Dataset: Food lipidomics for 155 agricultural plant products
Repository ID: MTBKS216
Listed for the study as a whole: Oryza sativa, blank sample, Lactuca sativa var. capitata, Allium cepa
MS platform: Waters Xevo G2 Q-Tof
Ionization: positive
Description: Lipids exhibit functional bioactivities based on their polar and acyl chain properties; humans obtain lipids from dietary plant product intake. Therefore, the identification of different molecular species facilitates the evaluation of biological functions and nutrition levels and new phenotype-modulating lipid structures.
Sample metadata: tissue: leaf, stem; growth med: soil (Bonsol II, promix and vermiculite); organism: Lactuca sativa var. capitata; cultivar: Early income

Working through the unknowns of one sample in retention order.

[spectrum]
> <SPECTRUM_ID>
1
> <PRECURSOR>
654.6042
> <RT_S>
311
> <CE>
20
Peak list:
636.600=100 C40H78NO4+ loss of H2O
637.599=90
280.264=78 C18H34NO+
636.574=72
262.259=61
654.601=57 precursor
298.269=40
262.247=37
356.351=33 C22H46NO2+
638.611=32
618.574=31
619.578=28
263.247=17
281.268=15
133.110=12
148.128=10
299.285=10
109.104=9
269.270=9
413.392=9
263.265=8
107.085=8 C8H11+
618.611=8
246.226=8
281.255=7
175.141=7
189.160=7
620.572=7
135.110=6
470.430=6
219.202=6
281.277=6
316.296=6
338.349=5
204.180=5
252.268=5 C17H34N+
Result: Tentative composition C40H80NO5+.

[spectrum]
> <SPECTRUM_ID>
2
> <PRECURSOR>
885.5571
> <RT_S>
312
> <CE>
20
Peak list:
547.239=100 C33H31N4O4+
607.257=79 C35H35N4O6+
885.559=62 precursor
608.258=26
579.257=17 C34H35N4O5+
548.247=17 C35H34NO5+
857.570=10
606.227=9
606.252=9
467.109=8
352.755=7
609.267=6 C35H37N4O6+
574.222=6 C36H32NO6+
580.259=5
548.206=5 C34H30NO6+
858.546=5 C54H72N3O6+ loss of HCN
580.283=4
587.584=4
857.515=4
608.165=3
141.873=3
369.821=3
382.282=3
435.906=2
292.177=2
549.216=2
476.203=2
547.175=2
575.222=2
840.071=2
550.200=2
578.263=2
533.175=2
537.033=2
806.359=2
505.243=2
Result: Ion C55H73N4O6+, likely [M+H]+ of C55H72N4O6; structure open. Class: Tetrapyrroles and derivatives.
Candidates for C55H72N4O6 [M+H]+, with the chance of each: C=CC1=C(C)C2=NC1=CC1=NC(=C(CC)C1=CO)C=c1[nH]c3c(c1C)C(=O)C(C(=O)OC)C=3C1=NC(=C2)C(C)C1CCC(=O)OCC=C(C)CCCC(C)CCCC(C)CCCC(C)C, p=0.30; C=CC1=C(C)C2=NC1=CC1=NC(=CC3=NC4=C(C5=NC(=C2)C(C)C5CCC(=O)OCC=C(C)CCCC(C)CCCC(C)CCCC(C)C)C(O)(C(=O)OC)C(=O)C4=C3C)C(CC)=C1C, p=0.07; C=CC1=C2C=C3N=C(C=c4[nH]c5c(c4C)C(=O)C(C(=O)OC)C=5C4=NC(=CC(=N2)C1=CO)C(C)C4CCC(=O)OCC=C(C)CCCC(C)CCCC(C)CCCC(C)C)C(CC)=C3C, p=0.04; not listed, p=0.59

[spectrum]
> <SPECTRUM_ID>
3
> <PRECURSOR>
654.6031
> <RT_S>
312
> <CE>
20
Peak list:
636.588=100 C40H78NO4+ loss of H2O
280.257=64
262.255=43 C18H32N+
654.607=34 precursor
135.102=23 C6H15O3+
618.575=17 C40H76NO3+ loss of 2 H2O
637.577=16 C40H77O5+ loss of NH3
637.610=13
298.277=11 C18H36NO2+
619.582=9
600.571=6 C40H74NO2+ loss of 3 H2O
280.280=6
638.595=5
119.085=4 C9H11+
114.091=4 C6H12NO+
281.263=4
428.220=4
399.382=4
107.092=4
123.124=4
149.134=4
161.136=3
133.088=3
268.270=3
108.986=3
221.228=3
111.121=3
122.100=3
165.164=3
294.869=3
338.352=3
298.251=3
299.274=3
219.214=3
356.306=3
263.228=2
Result: Likely the lipid Cer 40:1;O4 (C40H79NO5, [M+H]+).

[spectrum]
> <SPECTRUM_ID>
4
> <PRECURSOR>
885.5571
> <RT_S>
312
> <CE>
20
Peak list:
607.257=100 C35H35N4O6+
885.564=65
547.232=61 C33H31N4O4+
548.235=33
607.229=23
549.236=14
608.298=8 C38H42NO6+
579.220=8 C33H31N4O6+
519.244=6
609.281=6
580.285=6
606.225=5
561.277=5
608.221=5
151.979=4
606.276=4
610.261=3
395.870=3
534.218=2
857.571=2
579.254=2
607.178=2
257.822=2
401.144=2
578.251=2
609.247=2
858.568=2
Result: [M+H]+ of C55H72N4O6; a weak lead is Pheophytin-b, C=Cc1c(C)c2cc3nc(c4c5[nH]c(cc6nc(cc1[nH]2)C(C=O)=C6CC)c(C)c5C(=O)C4C(=O)OC)C(CCC(=O)OCC=C(C)CCCC(C)CCCC(C)CCCC(C)C)C3C or something close to it. This scan alone may not settle the call.
Candidates for C55H72N4O6 [M+H]+, with the chance of each: Pheophytin-b, C=Cc1c(C)c2cc3nc(c4c5[nH]c(cc6nc(cc1[nH]2)C(C=O)=C6CC)c(C)c5C(=O)C4C(=O)OC)C(CCC(=O)OCC=C(C)CCCC(C)CCCC(C)CCCC(C)C)C3C, p=0.51; C=CC1=C(C)C2=NC1=CC1=NC(=CC3=NC4=C(C5=NC(=C2)C(C)C5CCC(=O)OCC=C(C)CCCC(C)CCCC(C)CCCC(C)C)C(O)(C(=O)OC)C(=O)C4=C3C)C(CC)=C1C, p=0.03; not listed, p=0.46

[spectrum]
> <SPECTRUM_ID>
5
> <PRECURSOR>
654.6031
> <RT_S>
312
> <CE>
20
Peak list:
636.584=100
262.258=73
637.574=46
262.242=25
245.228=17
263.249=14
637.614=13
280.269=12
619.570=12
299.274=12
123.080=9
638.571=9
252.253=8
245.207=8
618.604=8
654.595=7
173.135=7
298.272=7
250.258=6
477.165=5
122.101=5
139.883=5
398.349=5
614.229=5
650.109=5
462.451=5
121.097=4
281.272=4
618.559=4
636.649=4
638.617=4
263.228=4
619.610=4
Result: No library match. No formula scored well. Mass differences fit NH3 to 637.574, H2O + NH3 to 619.570.

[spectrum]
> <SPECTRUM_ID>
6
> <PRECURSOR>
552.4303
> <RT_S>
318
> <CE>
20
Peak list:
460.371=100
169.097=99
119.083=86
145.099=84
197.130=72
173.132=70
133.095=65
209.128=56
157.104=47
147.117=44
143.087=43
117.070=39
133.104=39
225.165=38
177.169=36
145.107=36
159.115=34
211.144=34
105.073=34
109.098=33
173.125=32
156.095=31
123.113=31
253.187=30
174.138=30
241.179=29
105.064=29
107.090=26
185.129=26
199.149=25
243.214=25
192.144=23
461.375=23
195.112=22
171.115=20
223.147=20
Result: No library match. No formula scored well. Fragments with one fitting formula: 105.064 C3H9N2O2+.

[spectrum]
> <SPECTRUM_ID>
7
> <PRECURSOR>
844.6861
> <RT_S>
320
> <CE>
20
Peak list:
682.633=100 C42H84NO5+
664.623=94 C42H82NO4+
665.625=42
683.623=30 C42H83O6+
683.652=30 C43H87O5+
280.265=20 C18H34NO+
262.251=17 C18H32N+
666.626=13
646.617=12 C42H80NO3+
280.250=12
298.269=11
659.605=10
684.636=9
263.255=8
456.423=7 C31H54NO+
384.366=6 C27H46N+
628.605=5
660.612=4
263.235=4
647.623=4
384.390=4
250.250=4
666.655=3
647.601=3
316.288=3
646.574=3
162.103=3
385.381=3
682.545=3
197.082=2
659.562=2
287.173=2
221.231=2
281.268=2
245.227=2
161.130=2
Result: A weak lead: HexCer 42:1;O4, C48H93NO10, [M+H]+. This scan alone may not settle the call.

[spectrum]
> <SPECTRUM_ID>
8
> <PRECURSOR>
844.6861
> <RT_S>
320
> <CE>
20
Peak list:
664.619=100 C42H82NO4+
682.619=80 C45H80NO3+
683.631=44 C46H83O3+
665.621=35
682.657=29 C46H84NO2+
647.612=20 C46H79O+
659.583=18 C39H79O7+
280.262=15 C18H34NO+
262.248=12
298.276=10 C18H36NO2+
660.608=8 C39H82NO6+
684.680=6 C43H90NO4+
684.641=6
207.220=5
646.596=5 C38H80NO6+
385.373=4
426.391=4
666.602=3
384.375=3
666.631=3
661.608=3
628.577=3
682.766=2
263.244=2
264.251=2
137.122=2
332.354=2
245.224=2
184.071=2
664.520=2
663.606=2
121.098=2
149.131=2
172.993=2
665.702=2
169.155=2
Result: A weak lead: HexCer 42:1;O4, C48H93NO10, [M+H]+. This scan alone may not settle the call.

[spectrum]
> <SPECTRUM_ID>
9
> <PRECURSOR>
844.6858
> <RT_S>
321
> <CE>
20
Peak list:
664.623=100 C42H82NO4+
280.266=76 C18H34NO+
682.627=65
683.655=54 C43H87O5+
682.654=46 C46H84NO2+
659.613=36 C40H83O6+
665.643=34 C43H85O4+
659.571=32
660.601=29
683.623=27 C42H83O6+
665.609=25 C42H81O5+
666.650=22 C46H84NO+
107.048=22 C7H7O+
646.350=20
664.588=18 C41H78NO5+
667.625=18 C42H83O5+
682.590=17
137.094=17
262.237=16 C14H32NO3+
684.645=13 C42H86NO5+
109.098=12
684.623=12 C45H82NO3+
250.267=12
251.228=12
298.274=12 C18H36NO2+
262.255=11 C18H32N+
646.621=11 C46H80N+
277.178=10 C17H25O3+
106.046=9
660.571=8 C38H78NO7+
246.224=7 C17H28N+
133.100=7 C10H13+
217.192=7
121.102=7 C9H13+
184.065=6
316.270=6
Result: Likely the lipid HexCer 42:1;O4 (C48H93NO10, [M+H]+).

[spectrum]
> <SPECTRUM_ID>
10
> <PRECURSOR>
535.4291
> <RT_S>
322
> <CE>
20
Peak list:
267.207=100
121.102=71 C9H13+
105.071=66 C8H9+
133.103=58 C10H13+
157.100=56 C12H13+
204.185=43
279.206=41
145.099=33
123.118=33 C9H15+
109.101=26 C8H13+
119.088=23
194.107=23
413.319=22 C31H41+
137.130=21
147.115=20
196.119=20
535.429=20 precursor
107.087=19
183.116=19 C14H15+
177.164=19 C13H21+
134.104=18
209.131=17 C16H17+
159.117=17 C12H15+
253.199=16
143.087=15 C11H11+
148.123=15
213.166=14 C16H21+
187.148=14 C14H19+
173.133=13 C13H17+
175.151=13
169.097=12
223.150=12 C17H19+
160.899=12
124.120=12
117.065=12
345.258=11 C26H33+
Result: Tentative composition C40H55+. This scan alone may not settle the call.

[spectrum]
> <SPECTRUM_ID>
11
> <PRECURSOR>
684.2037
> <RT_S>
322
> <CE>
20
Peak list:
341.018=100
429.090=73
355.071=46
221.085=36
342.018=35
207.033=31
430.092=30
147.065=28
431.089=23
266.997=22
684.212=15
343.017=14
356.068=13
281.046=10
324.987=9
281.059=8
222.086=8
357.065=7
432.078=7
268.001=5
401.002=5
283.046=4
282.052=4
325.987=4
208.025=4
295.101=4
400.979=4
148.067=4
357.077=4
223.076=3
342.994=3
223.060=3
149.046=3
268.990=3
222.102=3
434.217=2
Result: Likely siloxane background ion.

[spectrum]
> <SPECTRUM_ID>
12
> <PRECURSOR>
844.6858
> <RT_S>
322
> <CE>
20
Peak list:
682.643=100 C46H84NO2+
659.579=98 C39H79O7+
664.626=72 C42H82NO4+
664.599=70 C45H78NO2+
665.618=69 C46H81O2+
659.618=56 C40H83O6+
660.611=44 C39H82NO6+
262.254=38 C18H32N+
683.600=32 C45H79O4+
683.672=29 C47H87O2+
660.588=22
684.634=18 C45H82NO3+
683.638=18 C46H83O3+
341.083=17
280.257=16
813.628=15
383.038=14
666.631=14
683.874=13
184.065=12
280.270=12
326.244=12
245.227=12 C18H29+
198.090=10 C13H12NO+
663.630=10 C43H83O4+
262.212=10
295.122=10
648.619=10
813.703=10
649.504=10
109.063=9 C7H9O+
121.094=9
135.119=9
175.150=9 C13H19+
684.672=9 C46H86NO2+
298.273=8 C18H36NO2+
Result: A weak lead: HexCer 42:1;O4, C48H93NO10, [M+H]+.

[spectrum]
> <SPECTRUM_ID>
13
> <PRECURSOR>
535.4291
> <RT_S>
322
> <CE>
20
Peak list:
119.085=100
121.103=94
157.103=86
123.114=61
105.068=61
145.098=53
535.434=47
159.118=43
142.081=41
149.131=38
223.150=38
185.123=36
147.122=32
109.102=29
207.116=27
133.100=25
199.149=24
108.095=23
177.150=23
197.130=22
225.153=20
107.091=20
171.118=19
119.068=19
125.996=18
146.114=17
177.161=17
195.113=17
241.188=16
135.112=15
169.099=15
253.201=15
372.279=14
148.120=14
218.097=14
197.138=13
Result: Tentative composition C40H55+. This scan alone may not settle the call.

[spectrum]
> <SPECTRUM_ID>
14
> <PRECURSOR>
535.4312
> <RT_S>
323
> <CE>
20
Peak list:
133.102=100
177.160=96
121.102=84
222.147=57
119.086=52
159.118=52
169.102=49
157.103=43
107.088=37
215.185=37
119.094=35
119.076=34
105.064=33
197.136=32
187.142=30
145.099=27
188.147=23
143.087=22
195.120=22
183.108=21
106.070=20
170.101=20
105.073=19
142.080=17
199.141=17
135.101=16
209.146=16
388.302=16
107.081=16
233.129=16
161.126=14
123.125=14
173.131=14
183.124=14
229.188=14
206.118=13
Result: Tentative composition C40H55+. This scan alone may not settle the call. Some main peaks are unassigned, so the spectrum may be mixed.

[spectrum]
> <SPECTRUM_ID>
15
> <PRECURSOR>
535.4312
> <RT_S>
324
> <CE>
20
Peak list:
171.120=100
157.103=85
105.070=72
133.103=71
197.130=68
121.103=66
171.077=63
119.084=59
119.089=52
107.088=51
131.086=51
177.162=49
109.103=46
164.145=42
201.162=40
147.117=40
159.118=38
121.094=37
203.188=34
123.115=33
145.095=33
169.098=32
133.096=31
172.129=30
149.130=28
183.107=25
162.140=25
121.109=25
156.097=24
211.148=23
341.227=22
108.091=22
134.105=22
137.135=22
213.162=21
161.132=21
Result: Tentative composition C40H55+. This scan alone may not settle the call. Some main peaks are unassigned, so the spectrum may be mixed.
